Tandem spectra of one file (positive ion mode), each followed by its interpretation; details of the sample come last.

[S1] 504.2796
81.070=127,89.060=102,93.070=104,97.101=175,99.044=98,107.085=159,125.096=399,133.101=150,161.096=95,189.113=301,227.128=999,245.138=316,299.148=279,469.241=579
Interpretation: Tentative composition C24H42NO10+. Retention 305 s.
Peak formulas, by exact mass: 469.241 C24H37O9+ loss of H2O + NH3 | 299.148 C15H23O6+ | 245.138 C12H21O5+ | 227.128 C12H19O4+ | 189.113 C9H17O4+ | 161.096 C11H13O+ | 133.101 C10H13+ | 125.096 C8H13O+ | 107.085 C8H11+ | 99.044 C5H7O2+ | 97.101 C7H13+ | 93.070 C7H9+ | 89.060 C4H9O2+ | 81.070 C6H9+

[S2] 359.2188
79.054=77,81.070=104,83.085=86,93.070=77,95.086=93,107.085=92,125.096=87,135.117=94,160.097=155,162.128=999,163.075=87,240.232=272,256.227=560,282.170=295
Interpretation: Low-mass fragments fit 162.128 C11H16N+, 160.097 C7H14NO3+, 135.117 C10H15+, 125.096 C8H13O+, 107.085 C8H11+, 95.086 C7H11+, 93.070 C7H9+, 83.085 C6H11+, 81.070 C6H9+, 79.054 C6H7+. Retention 306 s.

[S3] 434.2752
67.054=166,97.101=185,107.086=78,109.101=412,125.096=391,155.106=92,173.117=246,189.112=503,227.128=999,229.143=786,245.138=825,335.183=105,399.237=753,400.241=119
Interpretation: C21H40NO8+; most likely C21H36O8 as [M+NH4]+. No structure assigned. Retention 306 s.
Peak formulas, by exact mass: 399.237 C21H35O7+ loss of H2O + NH3 | 245.138 C12H21O5+ loss of C9H19NO3 | 229.143 C12H21O4+ | 227.128 C12H19O4+ | 189.112 C9H17O4+ | 173.117 C9H17O3+ | 155.106 C9H15O2+ | 125.096 C8H13O+ | 109.101 C8H13+ | 107.086 C8H11+ | 97.101 C7H13+ | 67.054 C5H7+

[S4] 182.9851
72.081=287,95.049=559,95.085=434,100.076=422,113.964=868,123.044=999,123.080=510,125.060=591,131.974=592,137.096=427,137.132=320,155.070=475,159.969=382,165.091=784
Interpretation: Reads as iron adduct ion (FeC5H7N2O2+). Retention 306 s.

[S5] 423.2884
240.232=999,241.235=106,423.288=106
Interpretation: [M+H]+ of C20H42N2O5S; probably CCCCCCCCCCCC(=O)NCCC[N+](C)(C)CC(O)CS(=O)(=O)[O-] or a near isomer. Class: Fatty Acyls. Retention 306 s.
Peak formulas, by exact mass: 423.288 C20H43N2O5S+ (precursor) | 240.232 C15H30NO+ loss of C5H13NO4S
Candidates for C20H42N2O5S [M+H]+, with the chance of each: CCCCCCCCCCCC(=O)NCCC[N+](C)(C)CC(O)CS(=O)(=O)[O-], p=0.77 | something else, p=0.23

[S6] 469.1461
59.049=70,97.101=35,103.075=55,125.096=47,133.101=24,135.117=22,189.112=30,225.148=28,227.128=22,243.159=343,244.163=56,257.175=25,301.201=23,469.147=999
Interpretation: Tentative composition C23H26NaO9+. This scan alone may not settle the call. Retention 307 s.

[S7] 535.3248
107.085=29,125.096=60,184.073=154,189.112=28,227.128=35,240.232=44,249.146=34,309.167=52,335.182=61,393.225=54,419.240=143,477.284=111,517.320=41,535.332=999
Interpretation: Low-mass fragments fit 125.096 C8H13O+, 107.085 C8H11+. Retention 307 s.

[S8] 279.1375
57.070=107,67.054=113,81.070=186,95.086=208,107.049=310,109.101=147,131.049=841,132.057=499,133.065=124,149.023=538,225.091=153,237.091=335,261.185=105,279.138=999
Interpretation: Tentative composition C19H19O2+. Retention 308 s.
Peak formulas, by exact mass: 279.138 C19H19O2+ (precursor) | 237.091 C16H13O2+ loss of C3H6 | 225.091 C15H13O2+ loss of C4H6 | 133.065 C9H9O+ loss of C10H10O | 132.057 C9H8O+• | 131.049 C9H7O+ loss of C10H12O | 109.101 C8H13+ loss of C11H6O2 | 107.049 C7H7O+ loss of C12H12O | 95.086 C7H11+ loss of C12H8O2 | 81.070 C6H9+ loss of C13H10O2 | 67.054 C5H7+ | 57.070 C4H9+

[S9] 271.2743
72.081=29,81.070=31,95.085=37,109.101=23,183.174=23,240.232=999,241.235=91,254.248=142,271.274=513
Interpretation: Tentatively N-[3-(methylamino)propyl]dodecanamide, CCCCCCCCCCCC(=O)NCCCNC or a related isomer (C16H34N2O, [M+H]+). Retention 309 s.
Peak formulas, by exact mass: 271.274 C16H35N2O+ (precursor) | 254.248 C16H32NO+ loss of NH3 | 240.232 C15H30NO+ loss of CH5N
Candidates for C16H34N2O [M+H]+, with the chance of each: N-[3-(methylamino)propyl]dodecanamide, CCCCCCCCCCCC(=O)NCCCNC, p=0.65 | something else, p=0.35

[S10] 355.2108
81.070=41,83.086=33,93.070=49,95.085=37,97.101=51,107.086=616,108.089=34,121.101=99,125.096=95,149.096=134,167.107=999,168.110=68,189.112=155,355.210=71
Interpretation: C19H31O6+; most likely C19H30O6 as [M+H]+. No structure assigned. Retention 310 s.
Peak formulas, by exact mass: 355.210 C19H31O6+ (precursor) | 189.112 C9H17O4+ loss of C10H14O2 | 167.107 C10H15O2+ loss of C9H16O4 | 149.096 C10H13O+ | 125.096 C8H13O+ | 121.101 C9H13+ | 107.086 C8H11+ | 97.101 C7H13+ | 93.070 C7H9+ | 81.070 C6H9+

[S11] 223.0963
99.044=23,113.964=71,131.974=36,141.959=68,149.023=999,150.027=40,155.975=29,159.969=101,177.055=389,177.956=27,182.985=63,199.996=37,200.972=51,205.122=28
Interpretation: [M+H]+ of C12H14O4; best candidate, uncertain: Diethyl phthalate, CCOC(=O)c1ccccc1C(=O)OCC. Retention 311 s.
Peak formulas, by exact mass: 177.055 C10H9O3+ loss of C2H6O | 149.023 C8H5O3+ loss of C4H10O
Candidates for C12H14O4 [M+H]+, with the chance of each: Diethyl phthalate, CCOC(=O)c1ccccc1C(=O)OCC, p=0.53 | 3,3-diethoxy-2-benzofuran-1-one, CCOC1(OCC)OC(=O)c2ccccc21, p=0.04 | 2,2-diethoxy-1-benzofuran-3-one, CCOC1(OCC)Oc2ccccc2C1=O, p=0.03 | something else, p=0.40

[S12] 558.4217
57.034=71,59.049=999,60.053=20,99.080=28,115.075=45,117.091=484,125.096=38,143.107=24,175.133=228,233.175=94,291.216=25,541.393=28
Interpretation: [M+NH4]+ of C27H56O10, probably PPG (9), CC(O)COC(C)COC(C)COC(C)COC(C)COC(C)COC(C)COC(C)COC(C)CO. Class: Organooxygen compounds. Retention 311 s.
Peak formulas, by exact mass: 233.175 C12H25O4+ | 175.133 C9H19O3+ | 117.091 C6H13O2+ | 115.075 C6H11O2+ | 59.049 C3H7O+ | 57.034 C3H5O+
Candidates for C27H56O10 [M+NH4]+, with the chance of each: PPG (9), CC(O)COC(C)COC(C)COC(C)COC(C)COC(C)COC(C)COC(C)COC(C)CO, p=0.89 | something else, p=0.11

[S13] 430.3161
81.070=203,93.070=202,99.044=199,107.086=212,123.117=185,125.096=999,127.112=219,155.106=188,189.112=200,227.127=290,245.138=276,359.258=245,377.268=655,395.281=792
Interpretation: C23H44NO6+; most likely C23H40O6 as [M+NH4]+. No structure assigned. Retention 311 s.
Peak formulas, by exact mass: 377.268 C23H37O4+ loss of 2 H2O + NH3 | 359.258 C23H35O3+ loss of H9NO3 | 245.138 C12H21O5+ loss of C11H23NO | 227.127 C12H19O4+ | 189.112 C9H17O4+ | 155.106 C9H15O2+ | 127.112 C8H15O+ | 125.096 C8H13O+ | 123.117 C9H15+ | 107.086 C8H11+ | 99.044 C5H7O2+ | 93.070 C7H9+ | 81.070 C6H9+

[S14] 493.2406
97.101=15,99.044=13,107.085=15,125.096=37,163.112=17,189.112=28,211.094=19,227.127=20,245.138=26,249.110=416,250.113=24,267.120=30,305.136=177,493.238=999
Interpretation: C24H38NaO9+; most likely C24H38O9 as [M+Na]+. No structure assigned. Retention 311 s.
Peak formulas, by exact mass: 493.238 C24H38NaO9+ (precursor) | 305.136 C15H22NaO5+ loss of C9H16O4 | 267.120 C12H20NaO5+ | 249.110 C12H18NaO4+ | 245.138 C12H21O5+ | 227.127 C12H19O4+ | 211.094 C9H16NaO4+ | 189.112 C9H17O4+ | 163.112 C11H15O+ | 125.096 C8H13O+

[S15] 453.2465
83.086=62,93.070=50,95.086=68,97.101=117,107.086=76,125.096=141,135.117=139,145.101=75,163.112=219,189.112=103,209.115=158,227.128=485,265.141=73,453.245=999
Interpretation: Possibly a dimer of the ion at 227.128. Low-mass fragments fit 163.112 C11H15O+, 145.101 C11H13+, 135.117 C10H15+, 125.096 C8H13O+, 107.086 C8H11+, 97.101 C7H13+, 95.086 C7H11+, 93.070 C7H9+, 83.086 C6H11+. Formula candidates: C22H38NaO8+, score 0.08. Retention 312 s.

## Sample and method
Source given for the study: built environment
Acquired on: Q Exactive
Study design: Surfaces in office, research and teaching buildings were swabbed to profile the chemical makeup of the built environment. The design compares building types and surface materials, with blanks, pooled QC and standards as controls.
Method: C18 positive ESI Q Exactive Plus
Surface location: couch_Rarmrest
Extract: 50% ethanol
Setting: office building
Material: cloth surface swab
Study: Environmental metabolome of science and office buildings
